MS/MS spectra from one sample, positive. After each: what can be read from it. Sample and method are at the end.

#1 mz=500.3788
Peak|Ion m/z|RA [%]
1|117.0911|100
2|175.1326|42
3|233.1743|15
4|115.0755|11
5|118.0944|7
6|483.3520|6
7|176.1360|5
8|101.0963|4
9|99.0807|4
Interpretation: Likely PPG (8), CC(O)COC(C)COC(C)COC(C)COC(C)COC(C)COC(C)COC(C)CO (C24H50O9, [M+NH4]+). Class: Organooxygen compounds. Retention 234 s.
Structure candidates for C24H50O9 [M+NH4]+, most likely first: PPG (8), CC(O)COC(C)COC(C)COC(C)COC(C)COC(C)COC(C)COC(C)CO, p=0.77; OCCCOCCCOCCCOCCCOCCCOCCCOCCCOCCCO, p=0.05; CC(O)COC(C)COC(C)COC(C)COCC(C)OCC(C)OCC(C)OCC(C)O, p=0.04; none of these, p=0.14
Fragment ions: 483.3520 C24H51O9+ loss of NH3; 233.1743 C12H25O4+; 175.1326 C9H19O3+; 117.0911 C6H13O2+; 115.0755 C6H11O2+; 101.0963 C6H13O+; 99.0807 C6H11O+

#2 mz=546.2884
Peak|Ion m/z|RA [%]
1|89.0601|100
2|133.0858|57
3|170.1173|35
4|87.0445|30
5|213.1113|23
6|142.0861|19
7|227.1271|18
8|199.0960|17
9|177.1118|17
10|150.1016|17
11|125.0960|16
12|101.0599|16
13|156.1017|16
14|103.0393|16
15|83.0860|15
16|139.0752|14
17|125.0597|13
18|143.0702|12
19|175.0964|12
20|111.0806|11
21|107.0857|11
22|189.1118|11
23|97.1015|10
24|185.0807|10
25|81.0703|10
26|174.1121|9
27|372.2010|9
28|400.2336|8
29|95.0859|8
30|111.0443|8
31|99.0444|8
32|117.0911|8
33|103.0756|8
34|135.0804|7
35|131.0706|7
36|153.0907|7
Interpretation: Likely formula C26H43NO11 ([M+H]+, ion C26H44NO11+). A better scan would help confirm this. Retention 234 s.
Fragment ions: 400.2336 C20H34NO7+ loss of C6H10O4; 372.2010 C18H30NO7+ loss of C8H14O4; 227.1271 C12H19O4+; 213.1113 C11H17O4+; 199.0960 C10H15O4+; 189.1118 C9H17O4+; 185.0807 C9H13O4+; 175.0964 C8H15O4+; 174.1121 C8H16NO3+; 170.1173 C9H16NO2+; 156.1017 C8H14NO2+; 153.0907 C9H13O2+; 143.0702 C7H11O3+; 142.0861 C7H12NO2+; 139.0752 C8H11O2+; 135.0804 C9H11O+; 131.0706 C6H11O3+; 125.0960 C8H13O+; 125.0597 C7H9O2+; 117.0911 C6H13O2+; 111.0806 C7H11O+; 111.0443 C6H7O2+; 107.0857 C8H11+; 103.0756 C5H11O2+; 103.0393 C4H7O3+; 101.0599 C5H9O2+; 99.0444 C5H7O2+; 97.1015 C7H13+; 95.0859 C7H11+; 89.0601 C4H9O2+; 87.0445 C4H7O2+; 83.0860 C6H11+; 81.0703 C6H9+

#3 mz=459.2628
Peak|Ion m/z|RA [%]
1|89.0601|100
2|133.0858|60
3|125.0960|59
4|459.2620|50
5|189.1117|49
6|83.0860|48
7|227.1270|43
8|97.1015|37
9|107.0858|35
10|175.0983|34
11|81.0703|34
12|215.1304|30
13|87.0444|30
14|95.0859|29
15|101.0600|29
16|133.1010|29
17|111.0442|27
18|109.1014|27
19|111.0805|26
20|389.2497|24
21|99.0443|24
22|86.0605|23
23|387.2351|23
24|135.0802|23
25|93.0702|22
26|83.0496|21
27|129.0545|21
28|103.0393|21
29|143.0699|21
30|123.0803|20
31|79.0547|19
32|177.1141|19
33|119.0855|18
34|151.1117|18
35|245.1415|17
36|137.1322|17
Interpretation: Fragments with one fitting formula: 137.1322 C10H17+, 119.0855 C9H11+, 111.0442 C6H7O2+, 109.1014 C8H13+, 107.0858 C8H11+, 103.0393 C4H7O3+, 101.0600 C5H9O2+, 99.0443 C5H7O2+, 97.1015 C7H13+, 95.0859 C7H11+, 93.0702 C7H9+, 89.0601 C4H9O2+, 87.0444 C4H7O2+, 86.0605 C4H8NO+, 83.0860 C6H11+, 83.0496 C5H7O+, 81.0703 C6H9+, 79.0547 C6H7+. Possible markers: 89.0601 (polyethylene glycol unit). Tentative formulas, best first: C21H39N4O5S+ (score 0.15, explains 96%). Retention 235 s.

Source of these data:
Listed for the study as a whole: Homo sapiens, environmental samples
MS platform: Orbitrap (Q-Exactive)
Study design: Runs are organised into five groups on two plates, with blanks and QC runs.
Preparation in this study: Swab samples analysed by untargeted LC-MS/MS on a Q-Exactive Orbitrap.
Material: swab
Repository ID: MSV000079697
